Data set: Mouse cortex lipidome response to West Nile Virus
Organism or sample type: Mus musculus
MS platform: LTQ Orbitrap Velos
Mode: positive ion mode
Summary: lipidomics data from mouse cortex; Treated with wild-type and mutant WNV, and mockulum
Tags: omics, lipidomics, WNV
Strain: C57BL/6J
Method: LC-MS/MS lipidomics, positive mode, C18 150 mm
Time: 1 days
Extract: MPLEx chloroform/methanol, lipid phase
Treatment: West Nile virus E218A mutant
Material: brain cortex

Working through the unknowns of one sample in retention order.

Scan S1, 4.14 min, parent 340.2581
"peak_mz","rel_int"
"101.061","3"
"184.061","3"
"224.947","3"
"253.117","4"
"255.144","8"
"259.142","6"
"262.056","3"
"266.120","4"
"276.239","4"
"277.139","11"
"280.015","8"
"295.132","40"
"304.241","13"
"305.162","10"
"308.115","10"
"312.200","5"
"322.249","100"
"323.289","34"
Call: The ion is C18H34N3O3+. A better scan would help confirm this.

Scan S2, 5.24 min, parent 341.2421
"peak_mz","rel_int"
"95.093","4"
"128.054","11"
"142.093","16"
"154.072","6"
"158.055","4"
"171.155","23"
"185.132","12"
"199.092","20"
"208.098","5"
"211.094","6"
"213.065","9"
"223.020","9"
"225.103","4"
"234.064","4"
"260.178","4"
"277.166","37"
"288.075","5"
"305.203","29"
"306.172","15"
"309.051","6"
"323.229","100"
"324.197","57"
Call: Best ion formula, uncertain: C18H33N2O4+.

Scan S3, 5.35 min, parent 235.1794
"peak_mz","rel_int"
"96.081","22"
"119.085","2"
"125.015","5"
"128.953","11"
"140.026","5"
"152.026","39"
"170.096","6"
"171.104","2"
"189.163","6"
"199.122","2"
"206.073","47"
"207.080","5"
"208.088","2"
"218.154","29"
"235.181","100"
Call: Precursor loses NH3 to 218.154. Small ions: 96.081 C6H10N+. No formula scored well. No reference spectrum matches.

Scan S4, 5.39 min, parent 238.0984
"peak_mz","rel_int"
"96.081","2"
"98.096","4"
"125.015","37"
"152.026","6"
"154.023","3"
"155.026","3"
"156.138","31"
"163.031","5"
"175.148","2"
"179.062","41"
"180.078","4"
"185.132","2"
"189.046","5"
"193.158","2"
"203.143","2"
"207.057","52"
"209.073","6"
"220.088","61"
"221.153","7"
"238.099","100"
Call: [M+H]+ of C13H16ClNO; best candidate, uncertain: Ketamine, CNC1(c2ccccc2Cl)CCCCC1=O.
Annotated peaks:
- m/z 98.096 C6H12N+
- m/z 125.015 C7H6Cl+
- m/z 152.026 C8H7ClN+ loss of C5H10O
- m/z 155.026 C8H8ClO+ loss of C5H9N
- m/z 163.031 C10H8Cl+ loss of C3H9NO
- m/z 179.062 C11H12Cl+ loss of C2H5NO
- m/z 189.046 C12H10Cl+ loss of CH7NO
- m/z 207.057 C12H12ClO+ loss of CH5N
- m/z 209.073 C12H14ClO+ loss of CH3N
- m/z 220.088 C13H15ClN+ loss of H2O
- m/z 238.099 C13H17ClNO+ precursor
Possible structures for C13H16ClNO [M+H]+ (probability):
- 57% Ketamine, CNC1(c2ccccc2Cl)CCCCC1=O
- 10% 1-(2-Chloro-N-methylbenzimidoyl)cyclopentanol, CN=C(c1ccccc1Cl)C1(O)CCCC1
- 5% 1-(2-chlorophenyl)-2-methyliminocyclohexan-1-ol, CN=C1CCCCC1(O)c1ccccc1Cl
- 28% other

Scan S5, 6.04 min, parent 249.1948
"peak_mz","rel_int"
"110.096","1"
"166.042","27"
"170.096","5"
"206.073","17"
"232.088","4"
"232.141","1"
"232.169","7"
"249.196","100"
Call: Precursor loses NH3 to 232.169. No formula scored well. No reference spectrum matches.

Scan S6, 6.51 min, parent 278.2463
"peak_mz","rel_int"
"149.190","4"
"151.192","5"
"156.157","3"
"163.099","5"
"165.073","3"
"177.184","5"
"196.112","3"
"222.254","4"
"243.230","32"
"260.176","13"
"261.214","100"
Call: The ion is C18H32NO+. A better scan would help confirm this. Some main peaks are unassigned, so the spectrum may be mixed.

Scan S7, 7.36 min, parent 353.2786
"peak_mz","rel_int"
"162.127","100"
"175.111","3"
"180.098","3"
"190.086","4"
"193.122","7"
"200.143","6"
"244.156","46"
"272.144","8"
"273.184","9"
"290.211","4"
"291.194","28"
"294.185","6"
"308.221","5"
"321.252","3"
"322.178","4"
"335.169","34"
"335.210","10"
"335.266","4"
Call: Best ion formula, uncertain: C20H37N2O3+.

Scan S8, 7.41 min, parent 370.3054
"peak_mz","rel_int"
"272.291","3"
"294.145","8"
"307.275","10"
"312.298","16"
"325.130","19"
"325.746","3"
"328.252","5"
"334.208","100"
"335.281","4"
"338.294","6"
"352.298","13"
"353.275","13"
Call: Best ion formula, uncertain: C20H40N3O3+. This ion alone may not settle the call. Some main peaks are unassigned, so the spectrum may be mixed.

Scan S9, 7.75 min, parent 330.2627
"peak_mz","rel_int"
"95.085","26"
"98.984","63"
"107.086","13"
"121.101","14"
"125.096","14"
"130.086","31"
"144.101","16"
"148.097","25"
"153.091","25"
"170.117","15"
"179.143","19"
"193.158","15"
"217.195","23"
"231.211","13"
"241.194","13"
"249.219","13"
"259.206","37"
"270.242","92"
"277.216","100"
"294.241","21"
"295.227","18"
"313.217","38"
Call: Best ion formula, uncertain: C18H36NO4+.
Annotated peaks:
- m/z 95.085 C7H11+
- m/z 107.086 C8H11+
- m/z 121.101 C9H13+
- m/z 125.096 C8H13O+
- m/z 153.091 C9H13O2+
- m/z 170.117 C9H16NO2+
- m/z 179.143 C12H19O+
- m/z 217.195 C16H25+
- m/z 231.211 C17H27+ loss of CH9NO4
- m/z 241.194 C18H25+ loss of H11NO4
- m/z 259.206 C18H27O+ loss of H9NO3
- m/z 270.242 C16H32NO2+ loss of C2H4O2
- m/z 277.216 C18H29O2+ loss of 2 H2O + NH3
- m/z 294.241 C18H32NO2+ loss of 2 H2O
- m/z 295.227 C18H31O3+ loss of H2O + NH3

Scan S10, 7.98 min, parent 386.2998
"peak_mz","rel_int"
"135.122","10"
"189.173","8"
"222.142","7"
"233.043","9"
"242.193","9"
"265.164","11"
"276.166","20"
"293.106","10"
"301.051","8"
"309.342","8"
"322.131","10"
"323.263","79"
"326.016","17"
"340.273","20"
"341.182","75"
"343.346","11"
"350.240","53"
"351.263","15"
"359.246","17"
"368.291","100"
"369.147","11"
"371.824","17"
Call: Precursor loses H2O to 368.291, H2O + NH3 to 351.263. No formula scored well. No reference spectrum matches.

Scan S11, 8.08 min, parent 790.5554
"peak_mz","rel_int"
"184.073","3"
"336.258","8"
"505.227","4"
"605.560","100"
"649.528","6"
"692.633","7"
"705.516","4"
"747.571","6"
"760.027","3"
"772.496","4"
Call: Best ion formula, uncertain: C42H81NO10P+. Class: Glycerophospholipids.
Annotated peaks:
- m/z 605.560 C36H78O4P+
- m/z 649.528 C40H74O4P+

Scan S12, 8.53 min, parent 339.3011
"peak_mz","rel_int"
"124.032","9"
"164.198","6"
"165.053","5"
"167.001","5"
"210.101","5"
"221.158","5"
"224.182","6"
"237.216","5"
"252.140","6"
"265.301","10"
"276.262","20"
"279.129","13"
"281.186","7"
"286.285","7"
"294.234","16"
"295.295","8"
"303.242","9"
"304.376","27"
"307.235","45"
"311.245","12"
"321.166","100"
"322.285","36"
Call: Best ion formula, uncertain: C20H39N2O2+. A better scan would help confirm this. Some main peaks are unassigned, so the spectrum may be mixed.

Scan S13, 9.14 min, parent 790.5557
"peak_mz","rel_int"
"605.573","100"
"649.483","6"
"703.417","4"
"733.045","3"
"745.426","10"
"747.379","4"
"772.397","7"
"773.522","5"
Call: Best ion formula, uncertain: C42H81NO10P+.

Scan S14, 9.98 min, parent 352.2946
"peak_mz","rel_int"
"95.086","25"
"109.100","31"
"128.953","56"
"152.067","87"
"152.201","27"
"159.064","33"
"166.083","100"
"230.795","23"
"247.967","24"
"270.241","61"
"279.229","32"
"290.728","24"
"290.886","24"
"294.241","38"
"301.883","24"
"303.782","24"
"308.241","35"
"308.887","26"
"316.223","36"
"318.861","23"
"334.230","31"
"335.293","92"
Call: Small ions: 109.100 C8H13+, 95.086 C7H11+. No formula scored well. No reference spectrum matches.

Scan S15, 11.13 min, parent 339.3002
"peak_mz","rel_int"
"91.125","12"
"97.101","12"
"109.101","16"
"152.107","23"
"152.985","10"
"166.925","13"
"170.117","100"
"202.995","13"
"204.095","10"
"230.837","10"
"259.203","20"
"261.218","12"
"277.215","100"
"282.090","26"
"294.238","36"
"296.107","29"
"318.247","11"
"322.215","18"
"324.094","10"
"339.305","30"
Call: Small ions: 152.107 C9H14NO+, 109.101 C8H13+, 97.101 C7H13+. No formula scored well. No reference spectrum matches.

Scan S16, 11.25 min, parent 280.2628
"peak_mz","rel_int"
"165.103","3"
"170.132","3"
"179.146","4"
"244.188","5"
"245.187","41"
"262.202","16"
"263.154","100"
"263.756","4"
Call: The ion is C18H34NO+. A better scan would help confirm this. Some main peaks are unassigned, so the spectrum may be mixed.

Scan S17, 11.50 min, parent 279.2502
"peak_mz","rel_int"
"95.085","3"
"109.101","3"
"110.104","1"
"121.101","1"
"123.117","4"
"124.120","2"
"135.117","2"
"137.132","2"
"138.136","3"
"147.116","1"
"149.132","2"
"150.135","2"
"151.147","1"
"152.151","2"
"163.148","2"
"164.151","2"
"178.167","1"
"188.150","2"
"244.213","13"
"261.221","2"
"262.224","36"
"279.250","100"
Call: Best ion formula, uncertain: C18H32NO+. What was isolated is the M+1 isotope of that ion.

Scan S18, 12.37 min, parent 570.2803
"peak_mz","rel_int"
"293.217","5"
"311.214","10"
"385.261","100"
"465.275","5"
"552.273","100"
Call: A weak lead: LPS 22:6, C28H44NO9P, [M+H]+. A better scan would help confirm this.
Annotated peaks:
- m/z 385.261 C24H35NO3+•
- m/z 465.275 C26H42O5P+
- m/z 552.273 C28H43NO8P+ loss of H2O

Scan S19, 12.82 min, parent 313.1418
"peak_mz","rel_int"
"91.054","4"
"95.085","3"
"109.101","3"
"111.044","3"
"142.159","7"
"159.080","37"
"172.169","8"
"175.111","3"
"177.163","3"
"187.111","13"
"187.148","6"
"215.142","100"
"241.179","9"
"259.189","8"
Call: Best ion formula, uncertain: C19H21O4+.
Annotated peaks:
- m/z 159.080 C11H11O+
- m/z 187.111 C13H15O+
- m/z 215.142 C15H19O+ loss of C4H2O3

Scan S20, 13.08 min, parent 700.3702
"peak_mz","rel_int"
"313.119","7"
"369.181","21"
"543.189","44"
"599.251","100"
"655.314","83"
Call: Precursor loses C2H7N to 655.314. Ranked ion formulas (unconfirmed): C42H49F3N3O3+, score 0.84. The first would be C42H48F3N3O3 as [M+H]+. Under C42H49F3N3O3+: fragments: 655.314 C40H42F3N2O3+, 599.251 C36H34F3N2O3+, 543.189 C32H26F3N2O3+, 369.181 C24H24F3+, 313.119 C20H16F3+. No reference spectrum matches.

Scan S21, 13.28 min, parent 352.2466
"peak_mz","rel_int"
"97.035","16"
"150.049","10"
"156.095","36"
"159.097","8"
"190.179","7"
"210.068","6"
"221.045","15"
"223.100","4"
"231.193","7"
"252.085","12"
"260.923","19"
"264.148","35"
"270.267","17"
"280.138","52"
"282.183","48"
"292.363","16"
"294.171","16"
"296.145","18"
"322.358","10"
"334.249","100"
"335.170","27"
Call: Best ion formula, uncertain: C20H34NO4+. A better scan would help confirm this.

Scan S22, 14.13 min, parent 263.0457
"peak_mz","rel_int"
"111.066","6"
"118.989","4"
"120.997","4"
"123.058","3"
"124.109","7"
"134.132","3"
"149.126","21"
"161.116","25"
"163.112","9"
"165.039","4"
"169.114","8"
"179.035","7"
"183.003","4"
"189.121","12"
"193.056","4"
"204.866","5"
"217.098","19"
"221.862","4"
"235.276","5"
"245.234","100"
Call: No formula scored well. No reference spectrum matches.
